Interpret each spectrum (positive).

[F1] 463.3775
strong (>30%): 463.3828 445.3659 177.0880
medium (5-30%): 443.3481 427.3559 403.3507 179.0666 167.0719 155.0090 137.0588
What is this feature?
Precursor loses H2O to 445.3659, 2 H2O to 427.3559. tR 632 s.

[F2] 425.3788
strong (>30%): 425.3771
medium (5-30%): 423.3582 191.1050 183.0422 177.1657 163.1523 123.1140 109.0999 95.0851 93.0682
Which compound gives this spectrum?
Best ion formula, uncertain: C30H49O+. A better scan would help confirm this. Much of the strong signal is not assigned to this ion. tR 635 s.

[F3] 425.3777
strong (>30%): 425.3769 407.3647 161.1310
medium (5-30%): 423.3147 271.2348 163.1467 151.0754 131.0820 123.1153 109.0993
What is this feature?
The ion is C30H49O+. tR 639 s.

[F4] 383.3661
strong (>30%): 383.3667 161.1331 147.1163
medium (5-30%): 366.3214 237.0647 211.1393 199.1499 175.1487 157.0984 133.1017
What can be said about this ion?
Best ion formula, uncertain: C28H47+. A better scan would help confirm this. tR 639 s.

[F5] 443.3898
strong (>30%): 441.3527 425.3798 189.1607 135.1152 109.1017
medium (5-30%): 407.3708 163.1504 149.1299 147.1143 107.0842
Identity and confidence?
The ion is C30H51O2+. tR 639 s.

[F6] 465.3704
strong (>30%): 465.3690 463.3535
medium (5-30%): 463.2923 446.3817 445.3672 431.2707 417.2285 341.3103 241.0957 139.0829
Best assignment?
The ion is C30H50NaO2+. This ion alone may not settle the call. tR 640 s.

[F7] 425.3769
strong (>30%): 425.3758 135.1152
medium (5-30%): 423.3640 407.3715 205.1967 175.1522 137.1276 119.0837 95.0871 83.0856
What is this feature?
The ion is C30H49O+. tR 640 s.

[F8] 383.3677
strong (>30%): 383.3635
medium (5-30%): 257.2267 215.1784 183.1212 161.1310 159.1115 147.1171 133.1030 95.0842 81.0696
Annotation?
Best ion formula, uncertain: C28H47+. A better scan would help confirm this. tR 640 s.

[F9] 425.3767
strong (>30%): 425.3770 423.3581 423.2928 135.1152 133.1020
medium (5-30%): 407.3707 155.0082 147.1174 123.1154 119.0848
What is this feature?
The ion is C30H49O+. tR 641 s.

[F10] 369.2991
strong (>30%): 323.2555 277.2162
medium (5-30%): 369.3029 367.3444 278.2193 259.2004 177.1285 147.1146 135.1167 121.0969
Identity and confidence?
Best ion formula, uncertain: C22H41O4+. Much of the strong signal is not assigned to this ion. tR 645 s.

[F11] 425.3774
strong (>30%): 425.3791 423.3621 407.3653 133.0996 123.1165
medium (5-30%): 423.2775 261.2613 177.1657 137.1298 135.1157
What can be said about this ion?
The ion is C30H49O+. tR 645 s.

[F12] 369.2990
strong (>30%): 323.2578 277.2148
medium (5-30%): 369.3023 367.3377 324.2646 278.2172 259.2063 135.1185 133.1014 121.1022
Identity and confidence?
Best ion formula, uncertain: C22H41O4+. Much of the strong signal is not assigned to this ion. tR 646 s.

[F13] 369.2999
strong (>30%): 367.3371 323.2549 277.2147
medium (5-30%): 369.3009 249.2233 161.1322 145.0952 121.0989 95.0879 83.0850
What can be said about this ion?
Best ion formula, uncertain: C22H41O4+. Much of the strong signal is not assigned to this ion. tR 647 s.

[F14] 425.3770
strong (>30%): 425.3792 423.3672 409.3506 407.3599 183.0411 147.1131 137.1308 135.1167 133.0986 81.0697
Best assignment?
The ion is C30H49O+. Much of the strong signal is not assigned to this ion. tR 647 s.

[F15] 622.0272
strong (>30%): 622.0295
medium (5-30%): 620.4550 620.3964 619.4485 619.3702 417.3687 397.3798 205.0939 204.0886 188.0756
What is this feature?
No confident match or formula. tR 648 s.

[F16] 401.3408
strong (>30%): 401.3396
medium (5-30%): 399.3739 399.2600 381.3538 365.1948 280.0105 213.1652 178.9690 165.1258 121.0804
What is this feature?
Best ion formula, uncertain: C27H45O2+. tR 649 s.

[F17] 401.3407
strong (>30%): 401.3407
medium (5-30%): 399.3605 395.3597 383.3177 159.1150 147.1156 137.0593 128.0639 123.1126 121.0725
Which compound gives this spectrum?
Best ion formula, uncertain: C27H45O2+. tR 650 s.

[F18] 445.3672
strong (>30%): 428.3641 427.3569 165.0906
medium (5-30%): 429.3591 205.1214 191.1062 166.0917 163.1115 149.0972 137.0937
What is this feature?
Ion C29H49O3+, likely [M+H]+ of C29H48O3; structure open. Likely class: Prenol lipids. tR 651 s.
Annotated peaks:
- 163.1115: C11H15O+
- 165.0906: C10H13O2+
- 191.1062: C12H15O2+
- 205.1214: C13H17O2+
- 427.3569: C29H47O2+ loss of H2O
- 428.3641: C29H48O2+•
Candidates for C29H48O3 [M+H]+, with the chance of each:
- 0.04 Cc1c(C)c2c(c(C)c1O)CC(=O)C(C)(CCCC(C)CCCC(C)CCCC(C)C)O2
- 0.03 Cc1c(C)c2c(c(C)c1O)CCC(C)(CCCC(C)CCCC(C)CCCC(C)C=O)O2 (in silico)
- 0.03 Cc1c(C)c2c(c(C)c1O)CCC(C)(CCCC(C)CCCC(C)CCCC1(C)CO1)O2 (in silico)
- 0.90 something else

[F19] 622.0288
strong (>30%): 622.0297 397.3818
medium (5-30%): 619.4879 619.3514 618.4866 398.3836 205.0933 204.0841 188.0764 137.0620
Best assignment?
Unassigned. tR 651 s.

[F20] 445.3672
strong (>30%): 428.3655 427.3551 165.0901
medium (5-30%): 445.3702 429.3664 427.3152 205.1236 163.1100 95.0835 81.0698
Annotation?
Ion C29H49O3+, likely [M+H]+ of C29H48O3; structure open. Likely class: Prenol lipids. tR 652 s.
Annotated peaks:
- 81.0698: C6H9+
- 163.1100: C11H15O+
- 165.0901: C10H13O2+
- 427.3551: C29H47O2+ loss of H2O
- 428.3655: C29H48O2+•
- 445.3702: C29H49O3+ precursor
Candidates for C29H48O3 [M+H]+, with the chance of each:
- 0.04 Cc1c(C)c2c(c(C)c1O)CC(=O)C(C)(CCCC(C)CCCC(C)CCCC(C)C)O2
- 0.03 Cc1c(C)c2c(c(C)c1O)CCC(C)(CCCC(C)CCCC(C)CCCC(C)C=O)O2 (in silico)
- 0.03 Cc1c(C)c2c(c(C)c1O)CCC(C)(CCCC(C)CCCC(C)CCCC1(C)CO1)O2 (in silico)
- 0.90 something else

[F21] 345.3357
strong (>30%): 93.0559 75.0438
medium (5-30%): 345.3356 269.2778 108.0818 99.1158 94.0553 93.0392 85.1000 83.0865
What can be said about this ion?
Ion C21H45O3+, likely [M+H]+ of C21H44O3; structure open. tR 655 s.

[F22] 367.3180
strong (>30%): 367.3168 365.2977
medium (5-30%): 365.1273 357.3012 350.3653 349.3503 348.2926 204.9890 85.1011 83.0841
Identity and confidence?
The ion is C21H44NaO3+. This ion alone may not settle the call. tR 655 s.

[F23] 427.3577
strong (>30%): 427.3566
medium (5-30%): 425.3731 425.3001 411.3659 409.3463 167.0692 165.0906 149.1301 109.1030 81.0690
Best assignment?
Best ion formula, uncertain: C29H47O2+. tR 656 s.

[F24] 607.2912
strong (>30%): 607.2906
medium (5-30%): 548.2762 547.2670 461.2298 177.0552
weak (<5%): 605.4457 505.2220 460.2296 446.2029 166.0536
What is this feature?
Precursor loses C2H4O2 to 547.2670, C6H10O4 to 461.2298. tR 656 s.

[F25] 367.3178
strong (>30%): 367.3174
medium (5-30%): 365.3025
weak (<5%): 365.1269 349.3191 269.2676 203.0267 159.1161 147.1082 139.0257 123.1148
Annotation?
The ion is C21H44NaO3+. This ion alone may not settle the call. tR 656 s.

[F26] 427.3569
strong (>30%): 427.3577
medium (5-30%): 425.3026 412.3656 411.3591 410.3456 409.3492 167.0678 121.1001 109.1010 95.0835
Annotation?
Best ion formula, uncertain: C29H47O2+. tR 657 s.

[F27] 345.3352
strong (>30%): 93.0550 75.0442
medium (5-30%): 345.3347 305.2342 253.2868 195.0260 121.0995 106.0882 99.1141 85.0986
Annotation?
Likely the lipid MG O-18:0 (C21H44O3, [M+H]+). A better scan would help confirm this. tR 658 s.
Annotated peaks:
- 75.0442: C3H7O2+
- 93.0550: C3H9O3+
- 121.0995: C9H13+
- 253.2868: C18H37+ loss of C3H8O3
- 345.3347: C21H45O3+ precursor

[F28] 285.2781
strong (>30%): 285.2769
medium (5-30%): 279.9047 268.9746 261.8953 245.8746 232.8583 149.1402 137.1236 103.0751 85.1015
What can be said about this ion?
The ion is C18H37O2+. tR 658 s.

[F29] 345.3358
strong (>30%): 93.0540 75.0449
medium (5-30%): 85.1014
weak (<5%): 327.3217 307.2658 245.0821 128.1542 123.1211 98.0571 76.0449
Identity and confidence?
Likely the lipid MG O-18:0 (C21H44O3, [M+H]+). A better scan would help confirm this. tR 659 s.
Annotated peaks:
- 85.1014: C6H13+
- 93.0540: C3H9O3+

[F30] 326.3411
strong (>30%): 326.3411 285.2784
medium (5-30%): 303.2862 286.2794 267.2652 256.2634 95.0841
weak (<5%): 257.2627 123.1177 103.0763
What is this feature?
The ion is C21H44NO+. A better scan would help confirm this. tR 659 s.

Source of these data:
Source: Mus musculus
Mass spectrometer: Bruker impact HD (Q-TOF)
Study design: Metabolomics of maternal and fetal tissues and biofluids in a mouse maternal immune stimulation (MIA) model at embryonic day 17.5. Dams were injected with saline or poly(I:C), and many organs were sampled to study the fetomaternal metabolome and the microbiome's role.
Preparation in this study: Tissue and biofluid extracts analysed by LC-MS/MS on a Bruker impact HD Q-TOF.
Sample metadata: treatment: saline (vehicle control); material: feces; time: embryonic day 17.5
Study: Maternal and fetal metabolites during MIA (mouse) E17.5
Tags: Microbiome, pregnancy, fetomaternal
Accession: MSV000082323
